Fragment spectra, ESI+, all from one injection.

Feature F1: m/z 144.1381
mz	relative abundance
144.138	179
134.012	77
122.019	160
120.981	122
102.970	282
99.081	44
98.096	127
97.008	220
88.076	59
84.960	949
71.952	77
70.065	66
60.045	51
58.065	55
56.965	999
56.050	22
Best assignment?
Ion formula probably C8H18NO+. This spectrum alone may not be enough to confirm it. Some main peaks are unassigned, so the spectrum may be mixed. Eluted at 1.4 min.

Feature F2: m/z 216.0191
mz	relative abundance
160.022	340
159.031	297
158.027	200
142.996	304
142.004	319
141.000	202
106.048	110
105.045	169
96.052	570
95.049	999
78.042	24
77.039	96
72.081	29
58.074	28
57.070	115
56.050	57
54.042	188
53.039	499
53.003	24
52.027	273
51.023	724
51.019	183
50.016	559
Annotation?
Fragments with one fitting formula: 77.039 C6H5+, 56.050 C3H6N+, 53.039 C4H5+, 51.023 C4H3+. Eluted at 1.4 min.

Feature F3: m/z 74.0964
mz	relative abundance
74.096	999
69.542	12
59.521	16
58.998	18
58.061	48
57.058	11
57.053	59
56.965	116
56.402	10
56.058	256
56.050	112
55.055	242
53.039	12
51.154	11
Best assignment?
Ion formula probably C4H12N+. Eluted at 1.4 min.

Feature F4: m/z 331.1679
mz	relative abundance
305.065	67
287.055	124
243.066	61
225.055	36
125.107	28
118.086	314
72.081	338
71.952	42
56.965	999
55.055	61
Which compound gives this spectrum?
Fragments with one fitting formula: 118.086 C5H12NO2+, 72.081 C4H10N+, 55.055 C4H7+. Eluted at 1.4 min.

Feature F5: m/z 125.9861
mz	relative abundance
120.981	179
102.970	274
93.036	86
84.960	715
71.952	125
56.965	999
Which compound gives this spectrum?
Reads as inorganic or metal-containing ion. (p = 0.80). Eluted at 1.4 min.

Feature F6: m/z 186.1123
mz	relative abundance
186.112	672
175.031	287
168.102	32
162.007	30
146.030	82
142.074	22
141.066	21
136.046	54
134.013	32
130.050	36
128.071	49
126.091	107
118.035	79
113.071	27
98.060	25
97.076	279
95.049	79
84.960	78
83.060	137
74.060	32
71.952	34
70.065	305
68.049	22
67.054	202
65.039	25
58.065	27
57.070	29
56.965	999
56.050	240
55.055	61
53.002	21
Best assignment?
Ion formula probably C9H16NO3+. Another ion of the same compound would help confirm this. Some main peaks are unassigned, so the spectrum may be mixed. Eluted at 1.4 min.

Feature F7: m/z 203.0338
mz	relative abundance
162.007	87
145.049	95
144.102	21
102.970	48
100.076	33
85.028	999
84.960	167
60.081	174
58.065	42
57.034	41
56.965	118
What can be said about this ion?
Likely calcium adduct ion: CaC5H11N2O4+. A better scan would help confirm this. (p = 0.90). Eluted at 1.4 min.

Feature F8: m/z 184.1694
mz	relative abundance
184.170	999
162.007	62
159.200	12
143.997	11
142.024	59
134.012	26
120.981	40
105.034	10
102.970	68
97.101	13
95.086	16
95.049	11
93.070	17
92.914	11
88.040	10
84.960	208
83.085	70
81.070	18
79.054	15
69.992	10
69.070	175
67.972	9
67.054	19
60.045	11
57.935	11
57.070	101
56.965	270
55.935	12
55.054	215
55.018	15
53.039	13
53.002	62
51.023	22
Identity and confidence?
Ion formula probably C11H22NO+. Eluted at 1.4 min.

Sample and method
Sample origin: Homo sapiens
Acquired on: Q Exactive
Study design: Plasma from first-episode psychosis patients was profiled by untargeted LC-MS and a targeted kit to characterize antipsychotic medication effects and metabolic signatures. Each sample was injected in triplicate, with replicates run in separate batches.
Clinical group: first episode psychosis
Material: plasma
Project: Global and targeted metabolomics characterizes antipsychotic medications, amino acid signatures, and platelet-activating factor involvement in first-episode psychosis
